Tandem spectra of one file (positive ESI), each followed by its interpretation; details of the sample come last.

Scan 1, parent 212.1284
over 25%: 194.1177 [C11H16NO2+] 121.0649 [C8H9O+]
up to 25%: 185.1035 170.0801 149.0600 [C9H9O2+] 126.0551 [C6H8NO2+] 122.0683 105.0336 [C7H5O+] 87.0443 [C4H7O2+] 74.0604 [C3H8NO+]
C11H18NO3+; most likely C11H17NO3 as [M+H]+. No structure assigned. (p = 0.83). RT 30 s.

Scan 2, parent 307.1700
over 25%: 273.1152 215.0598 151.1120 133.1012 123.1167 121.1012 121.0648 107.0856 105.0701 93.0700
Ranked ion formulas (unconfirmed): C21H23O2+, score 0.68. Under C21H23O2+: peaks explained: 151.1120 C10H15O+, 133.1012 C10H13+, 123.1167 C9H15+, 121.1012 C9H13+, 121.0648 C8H9O+, 107.0856 C8H11+, 105.0701 C8H9+, 93.0700 C7H9+. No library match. RT 44 s.

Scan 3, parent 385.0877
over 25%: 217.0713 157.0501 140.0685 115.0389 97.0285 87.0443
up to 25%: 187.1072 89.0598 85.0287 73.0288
Fragments with one fitting formula: 115.0389 C5H7O3+, 89.0598 C4H9O2+, 87.0443 C4H7O2+, 85.0287 C4H5O2+, 73.0288 C3H5O2+. Commonly read as 89.0598 (polyethylene glycol unit), though other structures fit. No confident formula. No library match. RT 45 s.

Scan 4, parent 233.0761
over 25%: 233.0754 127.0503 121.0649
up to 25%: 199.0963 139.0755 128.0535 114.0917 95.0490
Ranked ion formulas (unconfirmed): C8H13N2O6+, score 0.19. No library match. RT 64 s.

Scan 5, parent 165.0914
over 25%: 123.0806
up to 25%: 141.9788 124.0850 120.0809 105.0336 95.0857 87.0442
Mass differences fit C2H2O to 123.0806. Ranked ion formulas (unconfirmed): C10H13O2+, score 0.82. Under C10H13O2+: peaks explained: 123.0806 C8H11O+, 105.0336 C7H5O+, 95.0857 C7H11+, 87.0442 C4H7O2+. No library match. RT 79 s.

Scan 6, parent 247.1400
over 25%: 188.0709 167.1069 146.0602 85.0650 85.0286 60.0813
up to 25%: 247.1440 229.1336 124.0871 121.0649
Fragments with one fitting formula: 85.0286 C4H5O2+, 60.0813 C3H10N+. Commonly read as 85.0286 (the acylcarnitine marker), though other structures fit. No confident formula. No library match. RT 83 s.

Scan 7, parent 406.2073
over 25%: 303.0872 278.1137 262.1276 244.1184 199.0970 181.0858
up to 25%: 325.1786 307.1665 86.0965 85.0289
Fragments with one fitting formula: 86.0965 C5H12N+, 85.0289 C4H5O2+. Commonly read as 86.0965 (leucine or isoleucine immonium), though other structures fit. No confident formula. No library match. RT 85 s.

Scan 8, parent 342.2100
over 25%: 181.0497 [C9H9O4+] 163.0756 [C10H11O2+] 105.0336 [C7H5O+]
up to 25%: 342.2051 325.1762 279.1432 [C12H23O7+] 197.1287 103.0393 [C4H7O3+] 89.0597 [C4H9O2+] 87.0443 [C4H7O2+]
Best ion formula, uncertain: C14H32NO8+. This scan alone may not settle the call. (p = 0.60). RT 88 s.

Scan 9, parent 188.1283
over 25%: 155.0341 142.1228 [C8H16NO+] 127.0391 115.1119 [C7H15O+] 99.0805 [C6H11O+] 74.0240 [C2H4NO2+]
up to 25%: 141.0547 129.0911 [C7H13O2+] 97.1013 [C7H13+] 71.0859 [C5H11+]
Tentatively 2-amino-4-oxononanoic acid, CCCCCC(=O)CC(N)C(=O)O (C9H17NO3, [M+H]+). Class: Carboxylic acids and derivatives. (p = 0.67). RT 92 s.
Chance of each structure for C9H17NO3 [M+H]+: 2-amino-4-oxononanoic acid, CCCCCC(=O)CC(N)C(=O)O, p=67%; none of these, p=33%

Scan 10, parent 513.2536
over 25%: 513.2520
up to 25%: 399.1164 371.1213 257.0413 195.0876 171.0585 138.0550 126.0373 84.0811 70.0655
Fragments with one fitting formula: 84.0811 C5H10N+, 70.0655 C4H8N+. Commonly read as 84.0811 (lysine or pipecolate immonium), 70.0655 (proline immonium), though other structures fit. No confident formula. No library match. RT 95 s.

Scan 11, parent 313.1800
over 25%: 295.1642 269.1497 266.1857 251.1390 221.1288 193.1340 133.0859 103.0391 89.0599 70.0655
Fragments with one fitting formula: 103.0391 C4H7O3+, 89.0599 C4H9O2+, 70.0655 C4H8N+. Commonly read as 89.0599 (polyethylene glycol unit), 70.0655 (proline immonium), though other structures fit. No confident formula. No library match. RT 99 s.

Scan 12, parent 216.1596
over 25%: 216.1598 [precursor] 199.0967 198.1490 [C11H20NO2+] 181.0861 180.1385 [C11H18NO+] 139.0755 [C8H11O2+] 111.0805 [C7H11O+]
up to 25%: 199.1522 163.0755 93.0700 [C7H9+]
C11H22NO3+; most likely C11H21NO3 as [M+H]+. No structure assigned. (p = 0.89). RT 105 s.

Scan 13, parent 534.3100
over 25%: 133.0860 [C6H13O3+] 89.0599 [C4H9O2+]
up to 25%: 371.2282 [C16H35O9+] 177.1122 [C8H17O4+] 173.0812 [C8H13O4+] 167.0706 [C9H11O3+] 129.0547 [C6H9O3+] 111.0442 [C6H7O2+] 87.0443 [C4H7O2+] 69.0340 [C4H5O+]
Best ion formula, uncertain: C22H48NO13+. (p = 0.51). RT 108 s.

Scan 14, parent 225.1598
over 25%: 225.1604 [precursor] 207.1510
up to 25%: 208.1545 149.0963 [C10H13O+] 123.0805 [C8H11O+] 121.1013 [C9H13+] 119.0857 [C9H11+] 99.0442 [C5H7O2+] 95.0493 [C6H7O+] 85.0286 [C4H5O2+]
C12H21N2O2+; most likely C12H20N2O2 as [M+H]+. No structure assigned. (p = 0.97). RT 110 s.

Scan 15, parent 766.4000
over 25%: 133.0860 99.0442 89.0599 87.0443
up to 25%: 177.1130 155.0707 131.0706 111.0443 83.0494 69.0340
Fragments with one fitting formula: 89.0599 C4H9O2+, 87.0443 C4H7O2+, 69.0340 C4H5O+. Commonly read as 89.0599 (polyethylene glycol unit), though other structures fit. No confident formula. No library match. RT 117 s.

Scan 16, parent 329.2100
over 25%: 329.2121 [precursor] 314.1259 311.1994 [C21H27O2+] 293.1900 [C21H25O+] 282.0997 269.1900 [C19H25O+] 157.1015 [C12H13+] 116.1071 85.0286 [C4H5O2+] 81.0702 [C6H9+]
Best ion formula, uncertain: C21H29O3+. (p = 0.80). RT 117 s.

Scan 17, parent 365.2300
over 25%: 347.2227 [C21H31O4+] 329.2110 [C21H29O3+] 311.2008 [C21H27O2+] 269.1901 [C19H25O+] 147.1170 [C11H15+] 81.0701 [C6H9+]
up to 25%: 251.1793 [C19H23+] 119.0860 [C9H11+] 105.0700 [C8H9+] 93.0701 [C7H9+]
C21H33O5+; most likely C21H32O5 as [M+H]+. No structure assigned. (p = 0.80). RT 118 s.
Chance of each structure for C21H32O5 [M+H]+: CC12CCC(O)CC1=CC=C1C2C(O)CC2(C)C1CCC2(O)C(O)CO, p=20%; CC12C(=CC(=O)CC1O)CCC1C2CCC2(C)C1CCC2(O)C(O)CO, p=3%; none of these, p=77%

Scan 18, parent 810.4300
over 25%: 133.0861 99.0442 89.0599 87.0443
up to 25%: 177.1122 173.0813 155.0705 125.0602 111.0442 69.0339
Fragments with one fitting formula: 89.0599 C4H9O2+, 87.0443 C4H7O2+. Commonly read as 89.0599 (polyethylene glycol unit), though other structures fit. No confident formula. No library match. RT 119 s.

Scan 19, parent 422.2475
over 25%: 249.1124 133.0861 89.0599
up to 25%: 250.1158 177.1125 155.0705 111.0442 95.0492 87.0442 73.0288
Fragments with one fitting formula: 89.0599 C4H9O2+, 87.0442 C4H7O2+, 73.0288 C3H5O2+. Commonly read as 89.0599 (polyethylene glycol unit), though other structures fit. No confident formula. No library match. RT 123 s.

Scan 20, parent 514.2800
over 25%: 460.2519 [C26H38NO4S+] 336.2403 335.2368 [C24H31O+] 317.2263 [C24H29+] 126.0220 [C2H8NO3S+]
up to 25%: 253.1587 [C18H21O+] 235.1484 [C18H19+] 227.1434 [C16H19O+] 209.1327 [C16H17+] 208.0640 [C7H14NO4S+]
Tentatively 7-oxo-taurodeoxycholate, CC(CCC(=O)NCCS(=O)(=O)O)C1CCC2C3C(=O)CC4CC(O)CCC4(C)C3CC(O)C12C (C26H43NO7S, [M+H]+). (p = 0.53). RT 135 s.
Chance of each structure for C26H43NO7S [M+H]+: 7-oxo-taurodeoxycholate, CC(CCC(=O)NCCS(=O)(=O)O)C1CCC2C3C(=O)CC4CC(O)CCC4(C)C3CC(O)C12C, p=53%; none of these, p=47%

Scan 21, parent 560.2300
over 25%: 462.2678 [C26H40NO4S+] 337.2526 [C24H33O+] 257.2264 [C19H29+] 209.1330 [C16H17+] 159.1171 [C12H15+] 126.0221 [C2H8NO3S+] 89.0599 [C4H9O2+]
up to 25%: 319.2423 [C24H31+] 227.1438 [C16H19O+] 81.0702 [C6H9+]
Best ion formula, uncertain: C26H42NO8S2+. (p = 0.52). RT 153 s.

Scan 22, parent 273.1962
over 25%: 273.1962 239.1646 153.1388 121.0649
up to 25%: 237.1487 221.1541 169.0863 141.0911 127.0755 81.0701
Fragments with one fitting formula: 153.1388 C9H17N2+, 81.0701 C6H9+. No confident formula. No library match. RT 157 s.

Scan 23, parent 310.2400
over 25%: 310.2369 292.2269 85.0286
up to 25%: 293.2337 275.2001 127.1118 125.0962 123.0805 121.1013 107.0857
Ranked ion formulas (unconfirmed): C18H32NO3+, score 0.85. The first would be C18H31NO3 as [M+H]+. Under C18H32NO3+: fragment formulas: 292.2269 C18H30NO2+, 275.2001 C18H27O2+, 127.1118 C8H15O+, 125.0962 C8H13O+, 123.0805 C8H11O+, 121.1013 C9H13+, 107.0857 C8H11+, 85.0286 C4H5O2+. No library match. RT 160 s.

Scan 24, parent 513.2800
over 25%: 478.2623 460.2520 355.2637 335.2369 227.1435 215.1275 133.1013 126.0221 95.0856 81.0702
Fragments with one fitting formula: 133.1013 C10H13+, 95.0856 C7H11+, 81.0702 C6H9+. Ranked ion formulas (unconfirmed): C25H41N2O9+, score 0.10. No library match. RT 162 s.

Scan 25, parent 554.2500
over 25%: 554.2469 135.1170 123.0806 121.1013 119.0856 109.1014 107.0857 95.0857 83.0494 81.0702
Fragments with one fitting formula: 135.1170 C10H15+, 121.1013 C9H13+, 119.0856 C9H11+, 109.1014 C8H13+, 107.0857 C8H11+, 95.0857 C7H11+, 81.0702 C6H9+. No confident formula. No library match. RT 165 s.

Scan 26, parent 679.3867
over 25%: 480.2781 [C22H42NO10+] 463.2712 462.2677 [C22H40NO9+] 337.2526 126.0221 [C2H8NO3S+]
up to 25%: 498.2883 464.2830 [C22H42NO9+] 338.2565 319.2418 208.0638 [C7H14NO4S+]
C32H59N2O11S+; most likely C32H55NO11S as [M+NH4]+. No structure assigned. Class: Steroids and steroid derivatives. This scan alone may not settle the call. (p = 0.87). RT 166 s.
Chance of each structure for C32H55NO11S [M+NH4]+: CC(CCC(=O)NCCS(=O)(=O)O)C1CCC2C3C(O)CC4CC(OC5OC(CO)C(O)C(O)C5O)CCC4(C)C3CCC12C (in silico), p=7%; CC(CCC(=O)NCCS(=O)(=O)O)C1CCC2C3C(OC4OC(CO)C(O)C(O)C4O)CC4CC(O)CCC4(C)C3CCC12C (in silico), p=3%; none of these, p=90%

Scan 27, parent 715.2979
over 25%: 583.2553 [C33H35N4O6+] 297.1229 [C17H17N2O3+]
up to 25%: 584.2593 299.1391 [C17H19N2O3+] 298.1254 133.0858 93.0698 [C7H9+] 89.0599 87.0443 [C4H7O2+] 81.0701 [C6H9+]
C38H43N4O10+; most likely C38H42N4O10 as [M+H]+. No structure assigned. Class: Tetrapyrroles and derivatives. (p = 0.90). RT 187 s.

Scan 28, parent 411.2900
over 25%: 411.2912 [precursor] 253.1950 [C19H25+] 159.1168 [C12H15+] 114.0663 107.0856 [C8H11+] 95.0856 [C7H11+] 81.0701 [C6H9+]
up to 25%: 209.1169 [C12H17O3+] 121.1012 [C9H13+] 109.1013 [C8H13+]
Composition C27H39O3+; not identified further. Class: Steroids and steroid derivatives. (p = 1.00). RT 192 s.

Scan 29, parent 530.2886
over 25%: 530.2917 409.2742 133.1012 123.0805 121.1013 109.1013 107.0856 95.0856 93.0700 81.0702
Fragments with one fitting formula: 133.1012 C10H13+, 121.1013 C9H13+, 109.1013 C8H13+, 107.0856 C8H11+, 95.0856 C7H11+, 93.0700 C7H9+, 81.0702 C6H9+. No confident formula. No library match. RT 202 s.

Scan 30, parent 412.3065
over 25%: 412.3070 [precursor] 180.9899
up to 25%: 237.0527 135.1170 [C10H15+] 121.1014 [C9H13+] 109.1014 [C8H13+] 95.0857 [C7H11+] 85.0287 [C4H5O2+] 81.0702 [C6H9+] 69.0703 [C5H9+]
Composition C23H42NO5+; not identified further. (p = 0.95). RT 221 s.

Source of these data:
Source: Homo sapiens
MS platform: Q Exactive
Method: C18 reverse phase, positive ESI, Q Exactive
Material: feces
Extract: ethanol-water (9:1)
Time: day 6
